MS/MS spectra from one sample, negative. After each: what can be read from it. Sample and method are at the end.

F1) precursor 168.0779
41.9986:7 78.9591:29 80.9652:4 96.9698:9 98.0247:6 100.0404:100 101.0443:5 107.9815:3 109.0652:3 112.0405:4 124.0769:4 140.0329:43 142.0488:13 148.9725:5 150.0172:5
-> Likely formula C7H11N3O2 ([M-H]-, ion C7H10N3O2-). Confidence 0.78. Elutes at 5.1 min. CE 30.
Peak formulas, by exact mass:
  41.9986: CNO- (loss of C6H10N2O)
  98.0247: C4H4NO2- (loss of C3H6N2)
  100.0404: C4H6NO2- (loss of C3H4N2)
  112.0405: C5H6NO2- (loss of C2H4N2)

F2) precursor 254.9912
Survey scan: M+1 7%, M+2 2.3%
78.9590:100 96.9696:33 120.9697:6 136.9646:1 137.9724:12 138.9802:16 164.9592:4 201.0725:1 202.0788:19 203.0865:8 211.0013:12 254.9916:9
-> [M-H]- of C6H9O9P; a weak lead is Ascorbic acid 2-phosphate, O=C1OC(C(O)CO)C(O)=C1OP(=O)(O)O or something close to it. Confidence 0.59. Elutes at 5.1 min. CE 30.
Candidates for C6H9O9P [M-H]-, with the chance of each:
  Ascorbic acid 2-phosphate, O=C1OC(C(O)CO)C(O)=C1OP(=O)(O)O, p=0.35
  O=C1OC(C(O)CO)C(OP(=O)(O)O)=C1O, p=0.14
  OCC1OC2(O)OP3OC(O)(C1O)C2(O)O3, p=0.04
  O=P12OC3OC(CO)C(O)C(O)(O1)C3(O)O2, p=0.03
  not listed, p=0.44
Peak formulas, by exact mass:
  78.9590: O3P- (loss of C6H8O6)
  96.9696: H2O4P- (loss of C6H6O5)
  120.9697: C2H2O4P- (loss of C4H6O5)
  138.9802: C2H4O5P- (loss of C4H4O4)
  211.0013: C5H8O7P- (loss of CO2)
  254.9916: C6H8O9P- (precursor)

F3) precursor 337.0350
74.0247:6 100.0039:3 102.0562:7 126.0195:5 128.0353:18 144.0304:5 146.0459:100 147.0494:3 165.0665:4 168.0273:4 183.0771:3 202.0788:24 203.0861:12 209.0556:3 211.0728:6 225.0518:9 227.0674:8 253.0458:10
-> Fragments with one fitting formula: 146.0459 C5H8NO4-, 128.0353 C5H6NO3-, 126.0195 C5H4NO3-, 102.0562 C4H8NO2-, 74.0247 C2H4NO2-. Candidate ion formulas, none certain: C10H13N2O9S- (score 0.49, explains 79%). The spectrum may be mixed. Elutes at 5.1 min. CE 30.

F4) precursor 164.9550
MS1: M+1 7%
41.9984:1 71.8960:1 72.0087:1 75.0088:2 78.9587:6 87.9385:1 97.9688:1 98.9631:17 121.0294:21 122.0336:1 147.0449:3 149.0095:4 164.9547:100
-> Unknown. Elutes at 5.0 min. CE 30.

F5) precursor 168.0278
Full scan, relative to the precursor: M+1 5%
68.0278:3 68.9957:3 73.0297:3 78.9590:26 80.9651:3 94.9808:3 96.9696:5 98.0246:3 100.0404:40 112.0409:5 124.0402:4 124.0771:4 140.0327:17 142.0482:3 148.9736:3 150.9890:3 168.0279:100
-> [M+Na-2H]- of C5H9NO4, probably glutamic acid, NC(CCC(=O)O)C(=O)O. Class: Carboxylic acids and derivatives. This ion alone may not settle the call. Confidence 0.88. Elutes at 5.1 min. CE 30.
Peak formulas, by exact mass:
  68.9957: CH2NaO2- (loss of C4H5NO2)
  73.0297: C3H5O2- (loss of C2H2NNaO2)
  98.0246: C4H4NO2- (loss of CH3NaO2)
  100.0404: C4H6NO2- (loss of CHNaO2)
  140.0327: C4H7NNaO3- (loss of CO)
  168.0279: C5H7NNaO4- (precursor)

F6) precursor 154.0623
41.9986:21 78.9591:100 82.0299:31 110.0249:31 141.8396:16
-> Ion formula C6H8N3O2-; adduct and structure open. Much of the strong signal is not assigned to this ion. The spectrum may be mixed. Elutes at 5.1 min. CE 30.

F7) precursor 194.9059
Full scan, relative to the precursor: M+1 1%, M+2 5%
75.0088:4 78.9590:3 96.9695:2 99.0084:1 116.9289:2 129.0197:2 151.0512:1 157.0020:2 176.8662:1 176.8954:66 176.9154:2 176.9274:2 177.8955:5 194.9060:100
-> Reads as inorganic or metal-containing ion. Confidence 0.80. Elutes at 5.1 min. CE 30.

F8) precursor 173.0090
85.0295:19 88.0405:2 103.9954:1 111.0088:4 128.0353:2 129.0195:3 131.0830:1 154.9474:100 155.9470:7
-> Ion formula C6H5O6-; adduct and structure open. A better scan would help confirm this. Much of the strong signal is not assigned to this ion. The spectrum may be mixed. Elutes at 5.1 min. CE 30.

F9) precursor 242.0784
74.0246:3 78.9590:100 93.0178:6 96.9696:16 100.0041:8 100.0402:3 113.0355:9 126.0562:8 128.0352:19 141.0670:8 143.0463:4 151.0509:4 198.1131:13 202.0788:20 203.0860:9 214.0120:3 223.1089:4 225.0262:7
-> Ion formula probably C9H12N3O5-. A better scan would help confirm this. Much of the strong signal is not assigned to this ion. The spectrum may be mixed. Elutes at 5.1 min. CE 30.

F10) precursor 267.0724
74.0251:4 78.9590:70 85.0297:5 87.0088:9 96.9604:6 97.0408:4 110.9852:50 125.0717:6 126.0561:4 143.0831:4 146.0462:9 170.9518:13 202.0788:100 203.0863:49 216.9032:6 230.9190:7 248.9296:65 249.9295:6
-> Ion formula C9H15O9-; adduct and structure open. A better scan would help confirm this. Much of the strong signal is not assigned to this ion. The spectrum may be mixed. Elutes at 5.1 min. CE 30.

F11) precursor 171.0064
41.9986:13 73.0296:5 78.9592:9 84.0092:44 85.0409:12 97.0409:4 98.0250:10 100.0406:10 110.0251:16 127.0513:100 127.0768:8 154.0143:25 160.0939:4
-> Likely formula C3H9O6P ([M-H]-, ion C3H8O6P-). Much of the strong signal is not assigned to this ion. The spectrum may be mixed. Elutes at 5.0 min. CE 30.

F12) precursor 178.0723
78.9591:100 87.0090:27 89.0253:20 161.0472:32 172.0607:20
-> Likely formula C6H13NO5 ([M-H]-, ion C6H12NO5-). Much of the strong signal is not assigned to this ion. Elutes at 5.1 min. CE 30.

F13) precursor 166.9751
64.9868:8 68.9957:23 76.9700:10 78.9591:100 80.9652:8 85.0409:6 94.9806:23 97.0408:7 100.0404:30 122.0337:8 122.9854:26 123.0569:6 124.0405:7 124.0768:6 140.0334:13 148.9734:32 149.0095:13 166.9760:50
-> Likely formula C3H5O6P ([M-H]-, ion C3H4O6P-). Elutes at 5.1 min. CE 30.

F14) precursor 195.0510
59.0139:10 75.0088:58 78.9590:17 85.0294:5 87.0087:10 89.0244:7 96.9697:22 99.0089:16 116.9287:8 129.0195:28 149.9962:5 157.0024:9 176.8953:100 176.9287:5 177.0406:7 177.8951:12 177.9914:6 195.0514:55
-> Ion formula C6H11O7-; adduct and structure open. The spectrum may be mixed. Elutes at 5.0 min. CE 30.

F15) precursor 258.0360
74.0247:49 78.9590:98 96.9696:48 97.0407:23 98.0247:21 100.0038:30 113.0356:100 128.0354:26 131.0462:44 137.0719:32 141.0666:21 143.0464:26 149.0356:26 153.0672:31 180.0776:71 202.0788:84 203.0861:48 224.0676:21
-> Fragments with one fitting formula: 143.0464 C5H7N2O3-, 128.0354 C5H6NO3-, 113.0356 C4H5N2O2-, 100.0038 C3H2NO3-, 98.0247 C4H4NO2-, 97.0407 C4H5N2O-, 74.0247 C2H4NO2-. Commonly read as 74.0247 (glycinate), though other structures fit. The spectrum may be mixed. Elutes at 5.1 min. CE 30.

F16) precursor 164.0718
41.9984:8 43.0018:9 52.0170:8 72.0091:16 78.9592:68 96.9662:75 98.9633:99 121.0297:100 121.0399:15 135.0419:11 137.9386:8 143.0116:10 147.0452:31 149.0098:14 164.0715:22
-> [M-H]- of C9H11NO2; a weak lead is Phenylalanine, NC(Cc1ccccc1)C(=O)O or something close to it. The spectrum may be mixed. Elutes at 5.1 min. CE 30.

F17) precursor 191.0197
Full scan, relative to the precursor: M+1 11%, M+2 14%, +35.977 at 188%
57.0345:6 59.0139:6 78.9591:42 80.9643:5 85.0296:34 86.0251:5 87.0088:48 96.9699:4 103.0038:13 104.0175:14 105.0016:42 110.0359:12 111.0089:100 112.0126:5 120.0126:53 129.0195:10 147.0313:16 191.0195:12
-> [M-H]- of C6H8O7; a weak lead is Citric acid, O=C(O)CC(O)(CC(=O)O)C(=O)O or something close to it. Confidence 0.69. Elutes at 5.1 min. CE 30.
Candidates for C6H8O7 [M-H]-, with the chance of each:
  Citric acid, O=C(O)CC(O)(CC(=O)O)C(=O)O, p=0.34
  2-(dioxiran-3-ylmethyl)-2-hydroxybutanedioic acid, O=C(O)CC(O)(CC1OO1)C(=O)O, p=0.13
  Glucaro-1,4-lactone, O=C1OC(C(O)C(=O)O)C(O)C1O, p=0.05
  not listed, p=0.48
Peak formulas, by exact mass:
  57.0345: C3H5O- (loss of C3H2O6)
  59.0139: C2H3O2- (loss of C4H4O5)
  85.0296: C4H5O2- (loss of C2H2O5)
  87.0088: C3H3O3- (loss of C3H4O4)
  103.0038: C3H3O4- (loss of C3H4O3)
  111.0089: C5H3O3- (loss of CH4O4)
  129.0195: C5H5O4- (loss of CH2O3)
  191.0195: C6H7O7- (precursor)

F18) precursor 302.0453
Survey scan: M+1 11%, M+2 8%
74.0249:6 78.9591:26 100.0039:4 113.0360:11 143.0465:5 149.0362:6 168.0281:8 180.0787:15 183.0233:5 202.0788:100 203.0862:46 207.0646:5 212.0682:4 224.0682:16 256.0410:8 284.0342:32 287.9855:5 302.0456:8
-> Mass differences fit H2O to 284.0342. Fragments with one fitting formula: 143.0465 C5H7N2O3-, 113.0360 C4H5N2O2-, 74.0249 C2H4NO2-. Elutes at 5.1 min. CE 30.

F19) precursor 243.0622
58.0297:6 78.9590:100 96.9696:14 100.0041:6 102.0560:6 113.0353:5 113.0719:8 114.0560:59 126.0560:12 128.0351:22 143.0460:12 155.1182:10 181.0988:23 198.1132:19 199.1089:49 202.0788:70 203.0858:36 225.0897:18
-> Ion formula C9H11N2O6-; adduct and structure open. A better scan would help confirm this. The spectrum may be mixed. Elutes at 5.1 min. CE 30.

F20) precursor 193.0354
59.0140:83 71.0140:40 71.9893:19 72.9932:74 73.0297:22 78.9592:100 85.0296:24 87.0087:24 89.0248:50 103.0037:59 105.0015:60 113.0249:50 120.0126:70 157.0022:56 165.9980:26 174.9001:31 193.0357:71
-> Ion formula C6H9O7-; adduct and structure open. Confidence 1.00. Elutes at 5.0 min. CE 30.
Peak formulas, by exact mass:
  59.0140: C2H3O2- (loss of C4H6O5)
  71.0140: C3H3O2- (loss of C3H6O5)
  72.9932: C2HO3- (loss of C4H8O4)
  73.0297: C3H5O2- (loss of C3H4O5)
  85.0296: C4H5O2- (loss of C2H4O5)
  87.0087: C3H3O3- (loss of C3H6O4)
  89.0248: C3H5O3- (loss of C3H4O4)
  103.0037: C3H3O4- (loss of C3H6O3)
  113.0249: C5H5O3- (loss of CH4O4)
  193.0357: C6H9O7- (precursor)

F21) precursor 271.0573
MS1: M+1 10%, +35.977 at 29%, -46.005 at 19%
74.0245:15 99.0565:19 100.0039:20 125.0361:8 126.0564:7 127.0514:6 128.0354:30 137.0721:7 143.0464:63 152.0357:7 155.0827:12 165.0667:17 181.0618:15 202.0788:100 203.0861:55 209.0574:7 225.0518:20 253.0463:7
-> Ion formula probably C10H11N2O7-. Class: Carboxylic acids and derivatives. Confidence 0.79. Elutes at 5.1 min. CE 30.
Peak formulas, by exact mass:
  74.0245: C2H4NO2- (loss of C8H7NO5)
  99.0565: C4H7N2O- (loss of C6H4O6)
  100.0039: C3H2NO3- (loss of C7H9NO4)
  125.0361: C5H5N2O2- (loss of C5H6O5)
  126.0564: C6H8NO2- (loss of C4H3NO5)
  127.0514: C5H7N2O2- (loss of C5H4O5)
  128.0354: C5H6NO3- (loss of C5H5NO4)
  137.0721: C7H9N2O- (loss of C3H2O6)
  143.0464: C5H7N2O3- (loss of C5H4O4)
  152.0357: C7H6NO3- (loss of C3H5NO4)
  155.0827: C7H11N2O2- (loss of C3O5)
  165.0667: C8H9N2O2- (loss of C2H2O5)
  181.0618: C8H9N2O3- (loss of C2H2O4)
  209.0574: C9H9N2O4- (loss of CH2O3)
  225.0518: C9H9N2O5- (loss of CH2O2)
  253.0463: C10H9N2O6- (loss of H2O)

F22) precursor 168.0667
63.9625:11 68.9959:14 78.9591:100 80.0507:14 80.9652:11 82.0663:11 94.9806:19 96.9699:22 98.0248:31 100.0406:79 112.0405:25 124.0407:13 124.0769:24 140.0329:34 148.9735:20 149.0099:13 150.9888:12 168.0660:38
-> Ion formula probably C8H10NO3-. The spectrum may be mixed. Elutes at 5.1 min. CE 30.

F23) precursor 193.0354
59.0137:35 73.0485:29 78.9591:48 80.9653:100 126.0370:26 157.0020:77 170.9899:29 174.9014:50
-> Reads as inorganic or metal-containing ion. Confidence 0.80. The spectrum may be mixed. Elutes at 5.1 min. CE 30.

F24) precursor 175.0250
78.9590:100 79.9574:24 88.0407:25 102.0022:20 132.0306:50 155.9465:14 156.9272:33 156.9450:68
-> Reads as inorganic or metal-containing ion. Confidence 0.65. Elutes at 5.1 min. CE 30.

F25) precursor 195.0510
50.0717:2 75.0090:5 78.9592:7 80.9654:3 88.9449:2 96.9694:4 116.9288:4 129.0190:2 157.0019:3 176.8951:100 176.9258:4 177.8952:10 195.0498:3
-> Ion formula C6H11O7-; adduct and structure open. A better scan would help confirm this. The spectrum may be mixed. Elutes at 5.1 min. CE 30.

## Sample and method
Instrument: Thermo Orbitrap Exploris 120
Run type: pooled QC
Run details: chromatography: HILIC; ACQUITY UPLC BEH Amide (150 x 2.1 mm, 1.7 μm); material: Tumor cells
Dataset: Comparative Untargeted Metabolomics of TIGAR-Knockout and Control HT29 CL.16E Cells
